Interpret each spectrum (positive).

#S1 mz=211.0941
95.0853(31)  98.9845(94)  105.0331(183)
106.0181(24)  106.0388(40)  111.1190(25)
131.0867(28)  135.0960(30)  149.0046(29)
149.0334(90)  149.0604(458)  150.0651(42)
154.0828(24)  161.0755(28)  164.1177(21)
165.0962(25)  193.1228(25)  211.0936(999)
Formula candidates: C11H15O4+ (score 0.40, explains 37%). RT 188 s.

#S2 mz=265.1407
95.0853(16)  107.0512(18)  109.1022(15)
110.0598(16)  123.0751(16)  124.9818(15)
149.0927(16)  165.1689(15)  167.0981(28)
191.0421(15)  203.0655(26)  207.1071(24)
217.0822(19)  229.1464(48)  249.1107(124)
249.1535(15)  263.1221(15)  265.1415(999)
Best ion formula, uncertain: C15H21O4+. This scan alone may not settle the call. RT 190 s.

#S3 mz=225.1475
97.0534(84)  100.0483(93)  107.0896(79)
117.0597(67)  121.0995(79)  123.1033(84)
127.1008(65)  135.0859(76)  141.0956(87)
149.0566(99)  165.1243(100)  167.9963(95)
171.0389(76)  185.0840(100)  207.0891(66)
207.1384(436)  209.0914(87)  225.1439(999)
Mass differences fit H2O to 207.1384. Formula candidates: C13H21O3+ (score 0.44, explains 20%). RT 190 s.

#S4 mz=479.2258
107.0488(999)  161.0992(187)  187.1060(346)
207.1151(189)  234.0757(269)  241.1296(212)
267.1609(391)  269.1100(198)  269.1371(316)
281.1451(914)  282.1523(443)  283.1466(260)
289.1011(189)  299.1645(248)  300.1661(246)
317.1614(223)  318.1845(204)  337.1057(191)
C25H35O9+; most likely C25H34O9 as [M+H]+. No structure assigned. This scan alone may not settle the call. (p = 0.70). RT 191 s.
Possible structures for C25H34O9 [M+H]+ (probability): OCC1OC(OC(CCc2ccc(O)cc2)CC(O)CCc2ccc(O)cc2)C(O)C(O)C1O (24%); OCC1OC(OC(CCc2ccc(O)cc2)C(O)CCCc2ccc(O)cc2)C(O)C(O)C1O (6%); none of these (70%)
Assigned peaks: 317.1614 C15H25O7+; 299.1645 C19H23O3+; 283.1466 C22H19+; 269.1371 C14H21O5+; 267.1609 C15H23O4+; 241.1296 C9H21O7+; 207.1151 C16H15+; 107.0488 C7H7O+

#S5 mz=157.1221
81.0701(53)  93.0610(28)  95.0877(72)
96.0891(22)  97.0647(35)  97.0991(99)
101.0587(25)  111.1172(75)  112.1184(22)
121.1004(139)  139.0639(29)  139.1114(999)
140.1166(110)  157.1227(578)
[M+H]+ of C9H16O2; a weak lead is -Nonanolactone, CCCCCC1CCC(=O)O1 or something close to it. Likely class: Lactones. This scan alone may not settle the call. (p = 0.57). RT 191 s.
Possible structures for C9H16O2 [M+H]+ (probability): Delta-nonalactone, CCCCC1CCCC(=O)O1 (21%); 3-Methyl-4-octanolide, CCCCC1OC(=O)CC1C (10%); -Nonanolactone, CCCCCC1CCC(=O)O1 (5%); 4-hexyloxetan-2-one, CCCCCCC1CC(=O)O1 (3%); none of these (61%)
Assigned peaks: 157.1227 C9H17O2+ precursor; 139.1114 C9H15O+ (H2O lost); 121.1004 C9H13+ (2 H2O lost); 111.1172 C8H15+ (CH2O2 lost); 81.0701 C6H9+ (C3H8O2 lost)

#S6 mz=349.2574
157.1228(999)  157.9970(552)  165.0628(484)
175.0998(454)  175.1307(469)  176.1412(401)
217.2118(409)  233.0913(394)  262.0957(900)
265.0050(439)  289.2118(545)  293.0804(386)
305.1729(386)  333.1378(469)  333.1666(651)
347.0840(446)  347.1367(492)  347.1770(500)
No confident match or formula. RT 192 s.

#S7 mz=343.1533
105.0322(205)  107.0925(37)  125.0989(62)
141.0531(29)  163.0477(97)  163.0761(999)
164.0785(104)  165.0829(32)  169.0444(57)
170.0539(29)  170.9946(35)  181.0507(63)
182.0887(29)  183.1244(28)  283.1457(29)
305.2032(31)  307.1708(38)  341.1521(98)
[M+H]+ of C20H22O5, probably Di(propylene glycol) dibenzoate, CC(COCC(C)OC(=O)c1ccccc1)OC(=O)c1ccccc1. This scan alone may not settle the call. (p = 0.74). RT 194 s.
Possible structures for C20H22O5 [M+H]+ (probability): Di(propylene glycol) dibenzoate, CC(COCC(C)OC(=O)c1ccccc1)OC(=O)c1ccccc1 (74%); 2-(2-benzoyloxypropoxy)propyl benzoate, CC(COC(=O)c1ccccc1)OCC(C)OC(=O)c1ccccc1 (5%); none of these (21%)
Assigned peaks: 181.0507 C9H9O4+; 163.0761 C10H11O2+ (*CC(C)OC(=O)c1ccccc1); 105.0322 C7H5O+ benzoyl

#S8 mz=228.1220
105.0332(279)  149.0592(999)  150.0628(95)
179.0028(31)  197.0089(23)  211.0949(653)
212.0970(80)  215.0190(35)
[M+NH4]+ of C11H14O4, probably 2-(2-Hydroxyethoxy)ethyl benzoate, O=C(OCCOCCO)c1ccccc1. Likely class: Benzene and substituted derivatives. (p = 0.80). RT 197 s.
Possible structures for C11H14O4 [M+NH4]+ (probability): 2-(2-Hydroxyethoxy)ethyl benzoate, O=C(OCCOCCO)c1ccccc1 (80%); none of these (20%)
Assigned peaks: 211.0949 C11H15O4+ (NH3 lost); 149.0592 C9H9O2+ (*CCOC(=O)c1ccccc1); 105.0332 C7H5O+ benzoyl

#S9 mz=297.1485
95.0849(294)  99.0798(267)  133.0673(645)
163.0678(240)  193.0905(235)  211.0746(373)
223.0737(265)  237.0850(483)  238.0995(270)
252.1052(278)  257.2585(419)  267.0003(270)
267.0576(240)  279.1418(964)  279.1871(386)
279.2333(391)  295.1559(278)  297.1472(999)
The ion is C19H21O3+. This scan alone may not settle the call. Some main peaks are unassigned, so the spectrum may be mixed. RT 200 s.

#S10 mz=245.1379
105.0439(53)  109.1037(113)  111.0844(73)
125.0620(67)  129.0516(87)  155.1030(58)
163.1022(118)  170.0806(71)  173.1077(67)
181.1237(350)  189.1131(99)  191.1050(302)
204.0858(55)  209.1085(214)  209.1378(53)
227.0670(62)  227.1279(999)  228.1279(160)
Best ion formula, uncertain: C12H21O5+. (p = 0.57). RT 201 s.
Assigned peaks: 227.1279 C12H19O4+ (H2O lost); 191.1050 C12H15O2+ (3 H2O lost); 189.1131 C9H17O4+ (C3H4O lost); 181.1237 C11H17O2+ (CH2O2 + H2O lost)

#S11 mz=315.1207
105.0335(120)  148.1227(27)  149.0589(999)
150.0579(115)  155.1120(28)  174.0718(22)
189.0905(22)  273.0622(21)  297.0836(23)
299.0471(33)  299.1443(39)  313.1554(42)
[M+H]+ of C18H18O5, probably Diethylene glycol dibenzoate, O=C(OCCOCCOC(=O)c1ccccc1)c1ccccc1. This scan alone may not settle the call. (p = 0.87). RT 202 s.
Possible structures for C18H18O5 [M+H]+ (probability): Diethylene glycol dibenzoate, O=C(OCCOCCOC(=O)c1ccccc1)c1ccccc1 (87%); none of these (13%)
Assigned peaks: 149.0589 C9H9O2+ (*CCOC(=O)c1ccccc1); 105.0335 C7H5O+ benzoyl

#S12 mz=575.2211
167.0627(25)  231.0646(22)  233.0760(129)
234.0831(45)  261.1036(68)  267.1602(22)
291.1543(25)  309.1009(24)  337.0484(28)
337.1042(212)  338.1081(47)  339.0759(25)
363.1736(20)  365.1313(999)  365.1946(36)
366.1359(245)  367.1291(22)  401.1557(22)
Best ion formula, uncertain: C31H36NaO9+. This scan alone may not settle the call. Some main peaks are unassigned, so the spectrum may be mixed. RT 204 s.

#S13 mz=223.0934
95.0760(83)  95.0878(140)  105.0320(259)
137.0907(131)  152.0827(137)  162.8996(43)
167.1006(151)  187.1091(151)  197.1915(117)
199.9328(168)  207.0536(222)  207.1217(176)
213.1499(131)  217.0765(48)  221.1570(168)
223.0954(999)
Best ion formula, uncertain: C12H15O4+. This scan alone may not settle the call. RT 204 s.

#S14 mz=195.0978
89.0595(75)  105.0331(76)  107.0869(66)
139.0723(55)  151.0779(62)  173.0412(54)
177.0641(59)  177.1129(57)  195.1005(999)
Best ion formula, uncertain: C9H16NaO3+. Another ion of the same compound would help confirm this. RT 205 s.

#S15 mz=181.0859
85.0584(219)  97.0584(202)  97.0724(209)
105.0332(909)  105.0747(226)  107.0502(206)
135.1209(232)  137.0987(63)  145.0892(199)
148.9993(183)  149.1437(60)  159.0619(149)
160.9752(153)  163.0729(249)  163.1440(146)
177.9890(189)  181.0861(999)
C10H13O3+; most likely C10H12O3 as [M+H]+. No structure assigned. RT 208 s.

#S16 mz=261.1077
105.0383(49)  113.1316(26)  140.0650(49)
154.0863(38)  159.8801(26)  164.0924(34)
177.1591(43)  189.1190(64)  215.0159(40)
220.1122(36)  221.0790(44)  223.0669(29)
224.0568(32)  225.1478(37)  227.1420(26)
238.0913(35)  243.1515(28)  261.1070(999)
The ion is C13H18NaO4+. Another ion of the same compound would help confirm this. RT 209 s.

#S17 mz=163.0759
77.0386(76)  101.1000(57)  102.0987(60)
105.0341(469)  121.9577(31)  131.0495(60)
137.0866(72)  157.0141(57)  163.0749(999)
The ion is C10H11O2+. This scan alone may not settle the call. (p = 0.98). RT 211 s.
Possible structures for C10H10O2 [M+H]+ (probability): Benzoylacetone, CC(=O)CC(=O)c1ccccc1 (37%); Allyl benzoate, C=CCOC(=O)c1ccccc1 (16%); none of these (47%)
Assigned peaks: 163.0749 C10H11O2+ precursor; 131.0495 C9H7O+ (CH4O lost); 105.0341 C7H5O+ (C3H6O lost); 77.0386 C6H5+ (C4H6O2 lost)

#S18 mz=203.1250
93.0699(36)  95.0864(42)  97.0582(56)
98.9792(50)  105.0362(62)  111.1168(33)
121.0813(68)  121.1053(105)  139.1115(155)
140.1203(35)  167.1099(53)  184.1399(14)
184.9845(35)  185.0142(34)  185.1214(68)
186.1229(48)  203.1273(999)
The ion is C10H19O4+. This scan alone may not settle the call. RT 211 s.

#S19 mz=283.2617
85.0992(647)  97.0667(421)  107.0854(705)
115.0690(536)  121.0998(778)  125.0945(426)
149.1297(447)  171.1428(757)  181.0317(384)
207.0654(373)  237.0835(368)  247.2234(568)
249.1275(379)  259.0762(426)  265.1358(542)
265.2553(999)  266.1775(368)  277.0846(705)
The ion is C18H35O2+. Some main peaks are unassigned, so the spectrum may be mixed. RT 211 s.

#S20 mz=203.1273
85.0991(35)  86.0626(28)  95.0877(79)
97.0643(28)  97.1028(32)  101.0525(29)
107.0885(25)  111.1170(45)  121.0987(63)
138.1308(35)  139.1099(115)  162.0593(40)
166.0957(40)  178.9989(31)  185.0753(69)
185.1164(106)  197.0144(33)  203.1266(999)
C10H19O4+; most likely C10H18O4 as [M+H]+. No structure assigned. RT 212 s.

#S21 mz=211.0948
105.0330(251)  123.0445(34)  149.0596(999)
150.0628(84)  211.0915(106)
[M+H]+ of C11H14O4, probably 2-(2-Hydroxyethoxy)ethyl benzoate, O=C(OCCOCCO)c1ccccc1. Likely class: Benzene and substituted derivatives. (p = 0.75). RT 213 s.
Possible structures for C11H14O4 [M+H]+ (probability): 2-(2-Hydroxyethoxy)ethyl benzoate, O=C(OCCOCCO)c1ccccc1 (75%); none of these (25%)
Assigned peaks: 149.0596 C9H9O2+ (*CCOC(=O)c1ccccc1); 105.0330 C7H5O+ benzoyl

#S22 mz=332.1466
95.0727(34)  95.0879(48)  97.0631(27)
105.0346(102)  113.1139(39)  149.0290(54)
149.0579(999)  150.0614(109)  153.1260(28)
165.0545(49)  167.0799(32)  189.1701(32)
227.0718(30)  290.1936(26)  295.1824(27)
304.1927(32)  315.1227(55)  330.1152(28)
Best ion formula, uncertain: C18H22NO5+. Some main peaks are unassigned, so the spectrum may be mixed. RT 214 s.

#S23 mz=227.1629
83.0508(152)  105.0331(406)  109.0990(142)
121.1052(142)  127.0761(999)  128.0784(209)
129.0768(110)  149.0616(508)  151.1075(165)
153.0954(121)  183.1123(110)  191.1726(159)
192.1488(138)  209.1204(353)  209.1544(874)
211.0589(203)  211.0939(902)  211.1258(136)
Best ion formula, uncertain: C13H23O3+. Some main peaks are unassigned, so the spectrum may be mixed. RT 214 s.

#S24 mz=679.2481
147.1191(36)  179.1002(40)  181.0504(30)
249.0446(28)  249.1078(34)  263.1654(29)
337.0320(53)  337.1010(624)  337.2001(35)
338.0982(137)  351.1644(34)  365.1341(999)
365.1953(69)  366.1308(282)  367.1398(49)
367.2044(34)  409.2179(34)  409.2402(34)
Best ion formula, uncertain: C35H35N8O5S+. This scan alone may not settle the call. (p = 0.70). RT 214 s.
Possible structures for C35H34N8O5S [M+H]+ (probability): [C-]#[N+]C(=Cc1cc2c(s1)-c1ccc(N(C)CCOC(=O)NCc3ccc(COc4nc(N)nc5nc[nH]c45)cc3)cc1C2(C)C)C(=O)OC (18%); COC(=O)C(C#N)=Cc1cc2c(s1)-c1ccc(N(C)CCOC(=O)NCc3ccc(COc4nc(N)nc5nc[nH]c45)cc3)cc1C2(C)C (10%); none of these (72%)

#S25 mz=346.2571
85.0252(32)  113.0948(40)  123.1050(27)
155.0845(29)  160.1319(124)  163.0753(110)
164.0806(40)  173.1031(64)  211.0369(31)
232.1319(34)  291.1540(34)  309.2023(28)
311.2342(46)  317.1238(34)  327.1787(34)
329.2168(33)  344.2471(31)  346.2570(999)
Best ion formula, uncertain: C18H36NO5+. This scan alone may not settle the call. RT 215 s.

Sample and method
Organism: Homo sapiens
Acquired on: maXis
Study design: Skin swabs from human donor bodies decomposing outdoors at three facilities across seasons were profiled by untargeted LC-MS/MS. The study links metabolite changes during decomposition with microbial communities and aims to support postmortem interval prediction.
This injection: method: reverse phase C18, positive ESI, maXis II; clinical group: deceased; treatment: decomposition of donor body outdoors; material: skin swab; extract: 80% methanol
Title: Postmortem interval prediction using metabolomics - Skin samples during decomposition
